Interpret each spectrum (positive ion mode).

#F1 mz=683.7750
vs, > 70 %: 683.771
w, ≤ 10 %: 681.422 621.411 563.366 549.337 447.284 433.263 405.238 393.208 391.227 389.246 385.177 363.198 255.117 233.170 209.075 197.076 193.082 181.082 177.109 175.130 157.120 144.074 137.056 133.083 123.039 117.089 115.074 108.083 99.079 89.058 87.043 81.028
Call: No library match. No formula scored well. Small ions: 108.083 C7H10N+, 89.058 C4H9O2+, 87.043 C4H7O2+. Possible markers: 89.058 (polyethylene glycol unit). Observed at 9.2 min.

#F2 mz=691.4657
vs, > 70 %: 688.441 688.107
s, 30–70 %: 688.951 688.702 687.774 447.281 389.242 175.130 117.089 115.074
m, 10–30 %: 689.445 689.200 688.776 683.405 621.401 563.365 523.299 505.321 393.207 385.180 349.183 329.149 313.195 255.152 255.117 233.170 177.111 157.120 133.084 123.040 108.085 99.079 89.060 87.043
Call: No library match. No formula scored well. Small ions: 89.060 C4H9O2+, 87.043 C4H7O2+. Possible markers: 89.060 (polyethylene glycol unit). Observed at 9.6 min.

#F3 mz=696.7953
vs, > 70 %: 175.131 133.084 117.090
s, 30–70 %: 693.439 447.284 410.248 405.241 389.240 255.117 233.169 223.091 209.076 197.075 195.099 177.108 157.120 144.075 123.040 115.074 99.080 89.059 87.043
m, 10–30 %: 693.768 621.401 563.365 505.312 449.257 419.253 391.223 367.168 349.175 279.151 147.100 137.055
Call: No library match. No formula scored well. Small ions: 89.059 C4H9O2+, 87.043 C4H7O2+. Possible markers: 89.059 (polyethylene glycol unit). Observed at 9.1 min.

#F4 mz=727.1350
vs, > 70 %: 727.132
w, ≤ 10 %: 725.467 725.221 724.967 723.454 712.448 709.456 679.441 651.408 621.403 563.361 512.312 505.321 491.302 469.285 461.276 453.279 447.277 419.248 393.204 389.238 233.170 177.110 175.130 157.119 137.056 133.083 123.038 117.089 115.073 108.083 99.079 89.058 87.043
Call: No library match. No formula scored well. Small ions: 108.083 C7H10N+, 87.043 C4H7O2+. Observed at 9.7 min.

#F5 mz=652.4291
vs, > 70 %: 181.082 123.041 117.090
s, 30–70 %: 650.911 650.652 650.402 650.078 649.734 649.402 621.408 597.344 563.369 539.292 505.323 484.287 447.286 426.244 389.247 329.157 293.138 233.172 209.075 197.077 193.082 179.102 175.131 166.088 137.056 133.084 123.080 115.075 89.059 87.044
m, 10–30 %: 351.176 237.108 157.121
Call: Best ion formula, uncertain: C32H62NO12+. This spectrum alone may not be enough to confirm it. Observed at 8.9 min.

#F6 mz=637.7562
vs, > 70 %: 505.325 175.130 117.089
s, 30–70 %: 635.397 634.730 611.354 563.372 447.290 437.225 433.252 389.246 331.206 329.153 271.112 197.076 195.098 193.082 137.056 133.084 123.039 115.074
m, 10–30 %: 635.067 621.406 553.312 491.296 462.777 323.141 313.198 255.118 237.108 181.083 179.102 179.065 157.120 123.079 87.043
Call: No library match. No formula scored well. Small ions: 87.043 C4H7O2+. Observed at 8.9 min.

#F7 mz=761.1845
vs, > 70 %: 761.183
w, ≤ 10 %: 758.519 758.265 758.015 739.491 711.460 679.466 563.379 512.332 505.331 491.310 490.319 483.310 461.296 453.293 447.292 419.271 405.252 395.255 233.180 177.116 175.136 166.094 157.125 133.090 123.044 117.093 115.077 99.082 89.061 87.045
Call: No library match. No formula scored well. Small ions: 117.093 C6H13O2+, 89.061 C4H9O2+, 87.045 C4H7O2+. Possible markers: 89.061 (polyethylene glycol unit). Observed at 9.8 min.

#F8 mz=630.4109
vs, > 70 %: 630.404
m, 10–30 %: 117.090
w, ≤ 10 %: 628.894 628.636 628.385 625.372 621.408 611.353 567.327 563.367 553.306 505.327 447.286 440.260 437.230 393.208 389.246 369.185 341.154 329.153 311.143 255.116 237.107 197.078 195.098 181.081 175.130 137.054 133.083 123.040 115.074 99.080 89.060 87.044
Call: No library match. No formula scored well. Small ions: 89.060 C4H9O2+, 87.044 C4H7O2+. Possible markers: 89.060 (polyethylene glycol unit). Observed at 8.9 min.

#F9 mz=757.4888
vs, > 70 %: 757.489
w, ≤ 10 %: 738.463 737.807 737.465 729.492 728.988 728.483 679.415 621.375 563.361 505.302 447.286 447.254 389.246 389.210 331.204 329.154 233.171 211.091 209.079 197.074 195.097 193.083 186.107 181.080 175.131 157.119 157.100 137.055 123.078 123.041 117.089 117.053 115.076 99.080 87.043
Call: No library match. No formula scored well. Precursor loses CO to 729.492. Small ions: 87.043 C4H7O2+. Observed at 8.9 min.

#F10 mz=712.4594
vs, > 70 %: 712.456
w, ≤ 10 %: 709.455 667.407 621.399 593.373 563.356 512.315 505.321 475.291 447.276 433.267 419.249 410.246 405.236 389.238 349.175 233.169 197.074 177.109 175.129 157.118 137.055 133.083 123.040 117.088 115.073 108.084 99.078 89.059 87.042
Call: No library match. No formula scored well. Precursor loses C2H7N to 667.407, C3H9NO2 to 621.399. Small ions: 89.059 C4H9O2+. Possible markers: 89.059 (polyethylene glycol unit). Observed at 9.7 min.

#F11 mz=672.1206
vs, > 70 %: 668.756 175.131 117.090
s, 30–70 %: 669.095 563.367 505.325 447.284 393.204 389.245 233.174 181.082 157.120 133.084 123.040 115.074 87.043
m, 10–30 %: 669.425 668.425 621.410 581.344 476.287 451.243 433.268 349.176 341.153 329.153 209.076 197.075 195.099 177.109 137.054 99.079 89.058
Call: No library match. No formula scored well. Small ions: 89.058 C4H9O2+, 87.043 C4H7O2+. Possible markers: 89.058 (polyethylene glycol unit). Observed at 9.4 min.

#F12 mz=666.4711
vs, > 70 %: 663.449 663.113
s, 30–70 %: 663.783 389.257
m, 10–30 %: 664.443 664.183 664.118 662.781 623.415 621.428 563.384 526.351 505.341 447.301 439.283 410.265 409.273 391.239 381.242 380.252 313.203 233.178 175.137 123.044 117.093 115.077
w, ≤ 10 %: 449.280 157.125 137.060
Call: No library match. No formula scored well. Small ions: 157.125 C9H17O2+, 117.093 C6H13O2+. Observed at 9.9 min.

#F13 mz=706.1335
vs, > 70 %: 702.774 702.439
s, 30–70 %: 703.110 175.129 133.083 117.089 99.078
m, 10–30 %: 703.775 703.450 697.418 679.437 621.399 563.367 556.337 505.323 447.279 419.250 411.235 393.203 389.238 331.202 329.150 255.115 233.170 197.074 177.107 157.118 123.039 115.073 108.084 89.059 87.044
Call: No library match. No formula scored well. Small ions: 89.059 C4H9O2+, 87.044 C4H7O2+. Observed at 9.5 min.

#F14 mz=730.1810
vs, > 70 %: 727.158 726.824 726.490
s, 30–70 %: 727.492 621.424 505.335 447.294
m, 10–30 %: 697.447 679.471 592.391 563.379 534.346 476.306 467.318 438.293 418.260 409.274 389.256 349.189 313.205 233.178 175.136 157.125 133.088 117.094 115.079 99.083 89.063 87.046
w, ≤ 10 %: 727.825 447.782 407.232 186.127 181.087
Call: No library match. No formula scored well. Small ions: 157.125 C9H17O2+, 117.094 C6H13O2+, 99.083 C6H11O+, 87.046 C4H7O2+. Observed at 9.9 min.

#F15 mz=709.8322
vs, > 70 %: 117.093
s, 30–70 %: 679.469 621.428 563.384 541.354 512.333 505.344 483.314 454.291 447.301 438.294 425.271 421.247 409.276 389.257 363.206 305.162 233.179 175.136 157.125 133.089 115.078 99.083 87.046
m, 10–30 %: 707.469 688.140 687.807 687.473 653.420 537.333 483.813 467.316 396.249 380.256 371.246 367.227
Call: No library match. No formula scored well. Small ions: 115.078 C6H11O2+, 99.083 C6H11O+, 87.046 C4H7O2+. Observed at 10.0 min.

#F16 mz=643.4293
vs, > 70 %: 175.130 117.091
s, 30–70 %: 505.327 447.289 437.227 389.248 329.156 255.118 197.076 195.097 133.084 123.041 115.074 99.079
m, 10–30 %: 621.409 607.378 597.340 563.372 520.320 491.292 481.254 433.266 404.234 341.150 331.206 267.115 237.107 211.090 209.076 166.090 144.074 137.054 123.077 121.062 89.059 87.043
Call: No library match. No formula scored well. Small ions: 89.059 C4H9O2+, 87.043 C4H7O2+. Possible markers: 89.059 (polyethylene glycol unit). Observed at 8.9 min.

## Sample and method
Species: Mus musculus
Acquired on: maXis
Preparation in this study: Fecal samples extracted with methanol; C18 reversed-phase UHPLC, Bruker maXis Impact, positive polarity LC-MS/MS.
Material: feces
Extract: methanol
Method: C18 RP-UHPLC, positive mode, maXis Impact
Dataset: SEED Mouse Fecal
Keywords: mouse, fecal, SEED
